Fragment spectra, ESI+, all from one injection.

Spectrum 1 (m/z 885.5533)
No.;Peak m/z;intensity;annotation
1;84.036;4;
2;406.443;4;C28H56N+
3;447.221;6;
4;475.212;5;
5;519.237;7;
6;547.235;100;C33H31N4O4+
7;579.262;7;C34H35N4O5+
8;607.256;84;C35H35N4O6+
9;885.553;15;precursor
-> [M+H]+ of C55H72N4O6; a weak lead is Pheophytin-b, C=Cc1c(C)c2cc3nc(c4c5[nH]c(cc6nc(cc1[nH]2)C(C=O)=C6CC)c(C)c5C(=O)C4C(=O)OC)C(CCC(=O)OCC=C(C)CCCC(C)CCCC(C)CCCC(C)C)C3C or something close to it. Likely class: Tetrapyrroles and derivatives. Confidence 0.63. It comes off at 906 s.
Possible structures for C55H72N4O6 [M+H]+ (probability): Pheophytin-b, C=Cc1c(C)c2cc3nc(c4c5[nH]c(cc6nc(cc1[nH]2)C(C=O)=C6CC)c(C)c5C(=O)C4C(=O)OC)C(CCC(=O)OCC=C(C)CCCC(C)CCCC(C)CCCC(C)C)C3C 63%; none of these 37%

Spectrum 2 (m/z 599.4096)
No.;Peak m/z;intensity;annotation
1;81.070;9;C6H9+
2;91.054;6;C7H7+
3;93.070;9;C7H9+
4;95.086;16;C7H11+
5;105.070;27;C8H9+
6;107.086;22;C8H11+
7;109.065;6;C7H9O+
8;109.101;7;C8H13+
9;119.086;28;C9H11+
10;121.101;18;C9H13+
11;123.080;8;C8H11O+
12;131.086;14;C10H11+
13;133.101;25;C10H13+
14;135.081;9;C9H11O+
15;137.096;16;C9H13O+
16;143.086;7;C11H11+
17;145.102;25;C11H13+
18;147.080;22;C10H11O+
19;147.117;6;C11H15+
20;157.101;20;C12H13+
21;159.117;15;C12H15+
22;161.133;15;C12H17+
23;163.113;8;C11H15O+
24;165.091;63;C10H13O2+
25;171.117;7;C13H15+
26;183.116;7;C14H15+
27;185.133;7;C14H17+
28;203.143;22;C14H19O+
29;209.133;6;C16H17+
30;221.154;100;C14H21O2+
31;247.170;20;C16H23O2+
32;259.204;6;
33;299.198;7;
34;391.265;6;C27H35O2+
35;507.346;6;C33H47O4+ (loss of C7H8)
36;599.409;61;precursor
-> Ion formula probably C40H55O4+. Confidence 0.81. It comes off at 894 s.

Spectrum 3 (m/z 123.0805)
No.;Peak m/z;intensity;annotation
1;81.070;1;C6H9+ (loss of C2H2O)
2;91.909;1;
3;105.070;1;C8H9+ (loss of H2O)
4;123.081;100;precursor
-> C8H11O+; most likely C8H10O as [M+H]+. No structure assigned. Confidence 0.82. It comes off at 895 s.
Possible structures for C8H10O [M+H]+ (probability): 3-methylidenebicyclo[2.2.1]heptan-2-one, C=C1C(=O)C2CCC1C2 24%; 2,3,4,7-tetrahydro-1-benzofuran, C1=CCC2=C(C1)CCO2 5%; cyclohepta-1,6-diene-1-carbaldehyde, O=CC1=CCCCC=C1 5%; none of these 66%

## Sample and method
Species: Solanum lycopersicum
Acquired on: Q Exactive
Preparation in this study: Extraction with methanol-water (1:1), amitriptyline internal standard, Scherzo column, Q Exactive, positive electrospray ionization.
Run details: method: Scherzo column, positive ESI, Q Exactive; extract: methanol-water (1:1); material: Seedling; time: 48h
Project: Tomato Endophyte Positive Mode
MassIVE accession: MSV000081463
